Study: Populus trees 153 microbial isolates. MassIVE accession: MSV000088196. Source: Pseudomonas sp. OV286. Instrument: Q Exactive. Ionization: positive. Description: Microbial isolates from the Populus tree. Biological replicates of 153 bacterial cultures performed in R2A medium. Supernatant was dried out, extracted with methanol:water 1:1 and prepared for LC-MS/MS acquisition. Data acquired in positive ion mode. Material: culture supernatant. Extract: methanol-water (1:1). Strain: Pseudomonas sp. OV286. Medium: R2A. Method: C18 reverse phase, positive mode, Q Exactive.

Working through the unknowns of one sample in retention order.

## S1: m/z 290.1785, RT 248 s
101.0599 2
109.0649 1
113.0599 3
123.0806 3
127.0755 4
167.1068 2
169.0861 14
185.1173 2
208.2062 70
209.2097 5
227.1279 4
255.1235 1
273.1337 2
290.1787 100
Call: Candidate ion formulas, none certain: C14H28NO3S+ (score 0.53, explains 76%). If right, neutral C14H27NO3S, [M+H]+. Assuming C14H28NO3S+: main product ions: 208.2062 C14H26N+, 169.0861 C9H13O3+, 127.0755 C7H11O2+, 123.0806 C8H11O+. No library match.

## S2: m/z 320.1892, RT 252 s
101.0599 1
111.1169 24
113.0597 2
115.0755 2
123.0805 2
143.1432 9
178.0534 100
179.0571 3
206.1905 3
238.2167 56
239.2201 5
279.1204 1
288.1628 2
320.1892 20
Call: Candidate ion formulas, none certain: C15H30NO4S+ (score 0.81, explains 87%). If right, neutral C15H29NO4S, [M+H]+. Assuming C15H30NO4S+: fragment formulas: 238.2167 C15H28NO+, 178.0534 C6H12NO3S+, 143.1432 C9H19O+, 111.1169 C8H15+. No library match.

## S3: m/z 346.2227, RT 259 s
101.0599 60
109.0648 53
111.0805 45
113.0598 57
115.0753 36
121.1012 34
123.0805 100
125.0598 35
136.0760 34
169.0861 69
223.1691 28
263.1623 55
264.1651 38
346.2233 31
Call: Tentative composition C17H32NO6+. This spectrum alone may not be enough to confirm it.
Peaks: m/z 101.0599 C5H9O2+ | m/z 109.0648 C7H9O+ | m/z 111.0805 C7H11O+ | m/z 113.0598 C6H9O2+ | m/z 115.0753 C6H11O2+ | m/z 121.1012 C9H13+ | m/z 123.0805 C8H11O+ | m/z 125.0598 C7H9O2+ | m/z 169.0861 C9H13O3+ (loss of C8H19NO3) | m/z 223.1691 C14H23O2+ (loss of C3H9NO4) | m/z 346.2233 C17H32NO6+ (precursor)

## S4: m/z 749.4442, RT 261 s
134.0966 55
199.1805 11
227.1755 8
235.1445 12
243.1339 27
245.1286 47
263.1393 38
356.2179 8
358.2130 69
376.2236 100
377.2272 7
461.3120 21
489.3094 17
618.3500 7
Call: Ion C37H61N6O10+, likely [M+H]+ of C37H60N6O10; structure open.
Peaks: m/z 134.0966 C9H12N+ | m/z 199.1805 C11H23N2O+ | m/z 227.1755 C12H23N2O2+ | m/z 235.1445 C13H19N2O2+ | m/z 243.1339 C11H19N2O4+ | m/z 245.1286 C14H17N2O2+ | m/z 263.1393 C14H19N2O3+ | m/z 356.2179 C17H30N3O5+ | m/z 358.2130 C20H28N3O3+ | m/z 376.2236 C20H30N3O4+ | m/z 618.3500 C31H48N5O8+ (loss of C6H13NO2)

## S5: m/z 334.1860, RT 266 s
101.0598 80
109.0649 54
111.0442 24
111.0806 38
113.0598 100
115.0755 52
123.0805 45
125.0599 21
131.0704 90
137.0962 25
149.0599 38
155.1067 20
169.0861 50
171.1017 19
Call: Ion C15H28NO7+, likely [M+NH4]+ of C15H24O7; structure open.
Peaks: m/z 101.0598 C5H9O2+ | m/z 109.0649 C7H9O+ | m/z 111.0442 C6H7O2+ | m/z 111.0806 C7H11O+ | m/z 113.0598 C6H9O2+ | m/z 115.0755 C6H11O2+ | m/z 123.0805 C8H11O+ | m/z 125.0599 C7H9O2+ | m/z 131.0704 C6H11O3+ | m/z 137.0962 C9H13O+ (loss of C6H15NO6) | m/z 149.0599 C9H9O2+ (loss of C6H19NO5) | m/z 155.1067 C9H15O2+ (loss of C6H13NO5) | m/z 169.0861 C9H13O3+ (loss of C6H15NO4) | m/z 171.1017 C9H15O3+ (loss of C6H13NO4)

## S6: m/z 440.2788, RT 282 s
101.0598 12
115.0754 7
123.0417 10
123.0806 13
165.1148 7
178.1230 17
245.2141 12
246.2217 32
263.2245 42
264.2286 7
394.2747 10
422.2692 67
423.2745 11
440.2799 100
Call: Tentative composition C27H38NO4+. A better scan would help confirm this.
Peaks: m/z 101.0598 C5H9O2+ | m/z 115.0754 C6H11O2+ | m/z 123.0806 C8H11O+ | m/z 165.1148 C10H15NO+• | m/z 178.1230 C11H16NO+ | m/z 245.2141 C17H27N+• | m/z 246.2217 C17H28N+ (loss of C10H10O4) | m/z 263.2245 C17H29NO+• | m/z 394.2747 C26H36NO2+ (loss of CH2O2) | m/z 422.2692 C27H36NO3+ (loss of H2O) | m/z 440.2799 C27H38NO4+ (precursor)

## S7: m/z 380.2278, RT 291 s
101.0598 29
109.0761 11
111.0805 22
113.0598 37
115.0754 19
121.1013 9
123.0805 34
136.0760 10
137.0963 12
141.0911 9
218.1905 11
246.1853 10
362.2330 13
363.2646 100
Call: Ion C17H34NO8+, likely [M+NH4]+ of C17H30O8; structure open.
Peaks: m/z 101.0598 C5H9O2+ | m/z 111.0805 C7H11O+ | m/z 113.0598 C6H9O2+ | m/z 115.0754 C6H11O2+ | m/z 121.1013 C9H13+ | m/z 123.0805 C8H11O+ | m/z 137.0963 C9H13O+ | m/z 141.0911 C8H13O2+ | m/z 218.1905 C15H24N+ (loss of C2H10O8) | m/z 246.1853 C16H24NO+ (loss of CH10O7)

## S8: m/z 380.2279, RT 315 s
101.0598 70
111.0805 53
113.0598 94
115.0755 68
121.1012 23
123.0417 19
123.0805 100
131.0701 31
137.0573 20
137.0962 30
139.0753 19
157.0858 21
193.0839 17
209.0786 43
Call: Ion C17H34NO8+, likely [M+NH4]+ of C17H30O8; structure open.
Peaks: m/z 101.0598 C5H9O2+ | m/z 111.0805 C7H11O+ | m/z 113.0598 C6H9O2+ | m/z 115.0755 C6H11O2+ | m/z 121.1012 C9H13+ | m/z 123.0805 C8H11O+ | m/z 131.0701 C6H11O3+ | m/z 137.0962 C9H13O+ | m/z 139.0753 C8H11O2+ | m/z 157.0858 C8H13O3+

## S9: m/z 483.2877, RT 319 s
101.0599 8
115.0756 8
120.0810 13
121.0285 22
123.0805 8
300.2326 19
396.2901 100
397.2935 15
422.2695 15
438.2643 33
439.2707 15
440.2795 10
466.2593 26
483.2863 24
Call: Tentative composition C28H39N2O5+.
Peaks: m/z 101.0599 C5H9O2+ | m/z 115.0756 C6H11O2+ | m/z 120.0810 C8H10N+ | m/z 121.0285 C7H5O2+ | m/z 123.0805 C8H11O+ | m/z 300.2326 C20H30NO+ (loss of C8H9NO4) | m/z 396.2901 C26H38NO2+ (loss of C2HNO3) | m/z 422.2695 C27H36NO3+ (loss of CH3NO2) | m/z 438.2643 C27H36NO4+ (loss of CH3NO) | m/z 440.2795 C27H38NO4+ (loss of HNCO) | m/z 466.2593 C28H36NO5+ (loss of NH3) | m/z 483.2863 C28H39N2O5+ (precursor)

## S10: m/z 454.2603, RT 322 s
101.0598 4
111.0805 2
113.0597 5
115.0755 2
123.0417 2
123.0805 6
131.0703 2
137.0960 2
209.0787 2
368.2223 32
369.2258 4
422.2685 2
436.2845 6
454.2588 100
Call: By mass alone: 137.0960 C9H13O+, 131.0703 C6H11O3+, 123.0805 C8H11O+, 115.0755 C6H11O2+, 113.0597 C6H9O2+, 111.0805 C7H11O+, 101.0598 C5H9O2+. Candidate ion formulas, none certain: C27H36NO5+ (score 0.46, explains 75%). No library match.

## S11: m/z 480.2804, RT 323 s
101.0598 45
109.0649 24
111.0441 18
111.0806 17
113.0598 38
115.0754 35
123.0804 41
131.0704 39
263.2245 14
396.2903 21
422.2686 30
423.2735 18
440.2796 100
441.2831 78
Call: By mass alone: 131.0704 C6H11O3+, 123.0804 C8H11O+, 115.0754 C6H11O2+, 113.0598 C6H9O2+, 111.0806 C7H11O+, 111.0441 C6H7O2+, 109.0649 C7H9O+, 101.0598 C5H9O2+. No formula scored well. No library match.

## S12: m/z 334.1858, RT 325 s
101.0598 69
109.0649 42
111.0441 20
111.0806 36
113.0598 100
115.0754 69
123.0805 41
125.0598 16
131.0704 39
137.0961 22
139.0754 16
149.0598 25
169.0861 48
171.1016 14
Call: Ion C15H28NO7+, likely [M+NH4]+ of C15H24O7; structure open.
Peaks: m/z 101.0598 C5H9O2+ | m/z 109.0649 C7H9O+ | m/z 111.0441 C6H7O2+ | m/z 111.0806 C7H11O+ | m/z 113.0598 C6H9O2+ | m/z 115.0754 C6H11O2+ | m/z 123.0805 C8H11O+ | m/z 125.0598 C7H9O2+ | m/z 131.0704 C6H11O3+ | m/z 137.0961 C9H13O+ (loss of C6H15NO6) | m/z 139.0754 C8H11O2+ (loss of C7H17NO5) | m/z 149.0598 C9H9O2+ (loss of C6H19NO5) | m/z 169.0861 C9H13O3+ (loss of C6H15NO4) | m/z 171.1016 C9H15O3+ (loss of C6H13NO4)

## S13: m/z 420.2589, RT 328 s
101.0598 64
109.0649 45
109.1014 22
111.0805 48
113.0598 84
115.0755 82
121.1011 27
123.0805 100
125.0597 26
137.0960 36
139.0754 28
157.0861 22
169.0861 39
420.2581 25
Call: Ion C20H38NO8+, likely [M+NH4]+ of C20H34O8; structure open.
Peaks: m/z 101.0598 C5H9O2+ | m/z 109.0649 C7H9O+ | m/z 109.1014 C8H13+ | m/z 111.0805 C7H11O+ | m/z 113.0598 C6H9O2+ | m/z 115.0755 C6H11O2+ | m/z 121.1011 C9H13+ | m/z 123.0805 C8H11O+ | m/z 125.0597 C7H9O2+ | m/z 137.0960 C9H13O+ | m/z 139.0754 C8H11O2+ | m/z 157.0861 C8H13O3+ | m/z 169.0861 C9H13O3+ | m/z 420.2581 C20H38NO8+ (precursor)

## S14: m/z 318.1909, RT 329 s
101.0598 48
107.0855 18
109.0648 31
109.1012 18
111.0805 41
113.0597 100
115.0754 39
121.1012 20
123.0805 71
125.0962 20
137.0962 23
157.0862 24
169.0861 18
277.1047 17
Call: Ion C15H28NO6+, likely [M+NH4]+ of C15H24O6; structure open.
Peaks: m/z 101.0598 C5H9O2+ | m/z 107.0855 C8H11+ | m/z 109.0648 C7H9O+ | m/z 109.1012 C8H13+ | m/z 111.0805 C7H11O+ | m/z 113.0597 C6H9O2+ | m/z 115.0754 C6H11O2+ | m/z 121.1012 C9H13+ (loss of C6H15NO6) | m/z 123.0805 C8H11O+ (loss of C7H17NO5) | m/z 125.0962 C8H13O+ (loss of C7H15NO5) | m/z 137.0962 C9H13O+ (loss of C6H15NO5) | m/z 157.0862 C8H13O3+ (loss of C7H15NO3) | m/z 169.0861 C9H13O3+ (loss of C6H15NO3)

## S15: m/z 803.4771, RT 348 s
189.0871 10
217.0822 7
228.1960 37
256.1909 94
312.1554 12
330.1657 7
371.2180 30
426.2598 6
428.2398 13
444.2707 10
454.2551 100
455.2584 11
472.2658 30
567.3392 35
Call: Tentative composition C37H67N6O13+.
Peaks: m/z 189.0871 C7H13N2O4+ | m/z 217.0822 C8H13N2O5+ | m/z 228.1960 C13H26NO2+ | m/z 256.1909 C14H26NO3+ | m/z 312.1554 C14H22N3O5+ | m/z 330.1657 C14H24N3O6+ | m/z 426.2598 C21H36N3O6+ | m/z 428.2398 C20H34N3O7+ | m/z 444.2707 C21H38N3O7+ | m/z 454.2551 C22H36N3O7+ | m/z 472.2658 C22H38N3O8+

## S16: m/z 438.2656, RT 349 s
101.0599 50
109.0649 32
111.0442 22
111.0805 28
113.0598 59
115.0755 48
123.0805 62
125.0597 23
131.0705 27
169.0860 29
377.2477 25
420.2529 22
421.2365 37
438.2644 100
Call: Tentative composition C27H36NO4+. This ion alone may not settle the call.
Peaks: m/z 101.0599 C5H9O2+ | m/z 109.0649 C7H9O+ | m/z 111.0442 C6H7O2+ | m/z 111.0805 C7H11O+ | m/z 113.0598 C6H9O2+ | m/z 115.0755 C6H11O2+ | m/z 123.0805 C8H11O+ | m/z 125.0597 C7H9O2+ | m/z 131.0705 C6H11O3+ | m/z 169.0860 C9H13O3+ | m/z 377.2477 C26H33O2+ (loss of CH3NO2) | m/z 420.2529 C27H34NO3+ (loss of H2O) | m/z 421.2365 C27H33O4+ (loss of NH3) | m/z 438.2644 C27H36NO4+ (precursor)

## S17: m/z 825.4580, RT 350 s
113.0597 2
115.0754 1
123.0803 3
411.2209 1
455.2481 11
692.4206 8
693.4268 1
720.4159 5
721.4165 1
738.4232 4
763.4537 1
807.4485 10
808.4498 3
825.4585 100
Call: Mass differences fit H2O to 807.4485. By mass alone: 123.0803 C8H11O+, 115.0754 C6H11O2+, 113.0597 C6H9O2+. No formula scored well. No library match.

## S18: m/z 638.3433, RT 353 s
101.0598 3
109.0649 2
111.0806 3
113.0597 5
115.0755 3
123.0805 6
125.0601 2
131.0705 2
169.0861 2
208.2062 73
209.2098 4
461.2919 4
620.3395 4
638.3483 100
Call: By mass alone: 123.0805 C8H11O+, 113.0597 C6H9O2+. Candidate ion formulas, none certain: C35H48N3O8+ (score 0.08, explains 90%). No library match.

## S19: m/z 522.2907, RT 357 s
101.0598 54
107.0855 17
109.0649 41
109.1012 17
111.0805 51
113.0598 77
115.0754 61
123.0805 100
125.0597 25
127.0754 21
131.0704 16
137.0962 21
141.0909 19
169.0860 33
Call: Ion C24H44NO11+, likely [M+NH4]+ of C24H40O11; structure open.
Peaks: m/z 101.0598 C5H9O2+ | m/z 107.0855 C8H11+ | m/z 109.0649 C7H9O+ | m/z 109.1012 C8H13+ | m/z 111.0805 C7H11O+ | m/z 113.0598 C6H9O2+ | m/z 115.0754 C6H11O2+ | m/z 123.0805 C8H11O+ | m/z 125.0597 C7H9O2+ | m/z 127.0754 C7H11O2+ | m/z 131.0704 C6H11O3+ | m/z 137.0962 C9H13O+ | m/z 141.0909 C8H13O2+ | m/z 169.0860 C9H13O3+

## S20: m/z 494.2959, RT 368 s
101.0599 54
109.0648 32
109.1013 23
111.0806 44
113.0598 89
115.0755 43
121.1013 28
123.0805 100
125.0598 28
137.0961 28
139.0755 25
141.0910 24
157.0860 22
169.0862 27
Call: Ion C23H44NO10+, likely [M+NH4]+ of C23H40O10; structure open.
Peaks: m/z 101.0599 C5H9O2+ | m/z 109.0648 C7H9O+ | m/z 109.1013 C8H13+ | m/z 111.0806 C7H11O+ | m/z 113.0598 C6H9O2+ | m/z 115.0755 C6H11O2+ | m/z 121.1013 C9H13+ | m/z 123.0805 C8H11O+ | m/z 125.0598 C7H9O2+ | m/z 137.0961 C9H13O+ | m/z 139.0755 C8H11O2+ | m/z 141.0910 C8H13O2+ | m/z 157.0860 C8H13O3+ | m/z 169.0862 C9H13O3+

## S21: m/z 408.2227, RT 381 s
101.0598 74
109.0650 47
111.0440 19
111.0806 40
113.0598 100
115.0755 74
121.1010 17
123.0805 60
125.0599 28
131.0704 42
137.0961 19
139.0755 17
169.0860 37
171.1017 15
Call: Ion C18H34NO9+, likely [M+NH4]+ of C18H30O9; structure open.
Peaks: m/z 101.0598 C5H9O2+ | m/z 109.0650 C7H9O+ | m/z 111.0440 C6H7O2+ | m/z 111.0806 C7H11O+ | m/z 113.0598 C6H9O2+ | m/z 115.0755 C6H11O2+ | m/z 121.1010 C9H13+ | m/z 123.0805 C8H11O+ | m/z 125.0599 C7H9O2+ | m/z 131.0704 C6H11O3+ | m/z 137.0961 C9H13O+ | m/z 139.0755 C8H11O2+ | m/z 169.0860 C9H13O3+ | m/z 171.1017 C9H15O3+

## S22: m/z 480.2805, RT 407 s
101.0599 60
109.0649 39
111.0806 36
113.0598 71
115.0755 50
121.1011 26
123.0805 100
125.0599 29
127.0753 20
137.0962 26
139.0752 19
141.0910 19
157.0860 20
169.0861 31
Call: Candidate ion formulas, none certain: C22H42NO10+ (score 0.86, explains 96%). If right, neutral C22H38O10, [M+NH4]+. Assuming C22H42NO10+: main product ions: 169.0861 C9H13O3+, 157.0860 C8H13O3+, 141.0910 C8H13O2+, 139.0752 C8H11O2+, 137.0962 C9H13O+, 127.0753 C7H11O2+, 125.0599 C7H9O2+, 123.0805 C8H11O+, 121.1011 C9H13+, 115.0755 C6H11O2+, 113.0598 C6H9O2+, 111.0806 C7H11O+, 109.0649 C7H9O+, 101.0599 C5H9O2+. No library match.

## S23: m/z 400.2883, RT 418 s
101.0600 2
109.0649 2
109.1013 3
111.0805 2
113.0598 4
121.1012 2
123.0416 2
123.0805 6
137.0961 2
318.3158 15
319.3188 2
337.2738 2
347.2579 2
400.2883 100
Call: Candidate ion formulas, none certain: C22H42NO3S+ (score 0.68, explains 82%). If right, neutral C22H41NO3S, [M+H]+. Assuming C22H42NO3S+: fragments: 337.2738 C21H37O3+, 318.3158 C22H40N+, 137.0961 C9H13O+, 123.0805 C8H11O+, 121.1012 C9H13+, 113.0598 C6H9O2+, 111.0805 C7H11O+, 109.1013 C8H13+, 109.0649 C7H9O+, 101.0600 C5H9O2+. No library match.

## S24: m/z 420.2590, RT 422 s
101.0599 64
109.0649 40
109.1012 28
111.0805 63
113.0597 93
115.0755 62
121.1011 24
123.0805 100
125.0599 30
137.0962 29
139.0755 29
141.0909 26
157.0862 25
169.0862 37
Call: Ion C20H38NO8+, likely [M+NH4]+ of C20H34O8; structure open.
Peaks: m/z 101.0599 C5H9O2+ | m/z 109.0649 C7H9O+ | m/z 109.1012 C8H13+ | m/z 111.0805 C7H11O+ | m/z 113.0597 C6H9O2+ | m/z 115.0755 C6H11O2+ | m/z 121.1011 C9H13+ | m/z 123.0805 C8H11O+ | m/z 125.0599 C7H9O2+ | m/z 137.0962 C9H13O+ | m/z 139.0755 C8H11O2+ | m/z 141.0909 C8H13O2+ | m/z 157.0862 C8H13O3+ | m/z 169.0862 C9H13O3+

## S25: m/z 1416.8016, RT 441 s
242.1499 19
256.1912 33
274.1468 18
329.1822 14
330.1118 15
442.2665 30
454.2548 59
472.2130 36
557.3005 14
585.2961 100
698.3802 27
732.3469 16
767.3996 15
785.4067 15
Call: No formula scored well. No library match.

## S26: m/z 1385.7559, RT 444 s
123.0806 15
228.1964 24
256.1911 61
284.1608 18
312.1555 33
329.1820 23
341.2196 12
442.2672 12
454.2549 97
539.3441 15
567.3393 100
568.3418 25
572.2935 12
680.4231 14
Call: By mass alone: 123.0806 C8H11O+. No formula scored well. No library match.

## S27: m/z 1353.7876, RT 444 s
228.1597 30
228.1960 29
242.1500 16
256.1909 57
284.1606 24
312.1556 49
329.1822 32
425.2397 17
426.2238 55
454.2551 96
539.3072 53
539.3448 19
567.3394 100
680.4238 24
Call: No formula scored well. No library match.

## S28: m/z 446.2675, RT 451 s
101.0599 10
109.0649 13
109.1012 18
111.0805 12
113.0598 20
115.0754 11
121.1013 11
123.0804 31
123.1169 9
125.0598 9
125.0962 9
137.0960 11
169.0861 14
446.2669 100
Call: Tentative composition C27H37NNaO3+. This ion alone may not settle the call.
Peaks: m/z 101.0599 C5H9O2+ | m/z 109.0649 C7H9O+ | m/z 109.1012 C8H13+ | m/z 111.0805 C7H11O+ | m/z 113.0598 C6H9O2+ | m/z 115.0754 C6H11O2+ | m/z 121.1013 C9H13+ | m/z 123.0804 C8H11O+ | m/z 123.1169 C9H15+ | m/z 125.0598 C7H9O2+ | m/z 125.0962 C8H13O+ | m/z 137.0960 C9H13O+ | m/z 169.0861 C9H13O3+ | m/z 446.2669 C27H37NNaO3+ (precursor)

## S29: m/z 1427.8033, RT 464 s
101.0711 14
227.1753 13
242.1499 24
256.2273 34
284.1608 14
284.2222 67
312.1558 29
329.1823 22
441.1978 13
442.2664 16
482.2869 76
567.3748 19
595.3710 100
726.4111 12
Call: By mass alone: 101.0711 C4H9N2O+. No formula scored well. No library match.
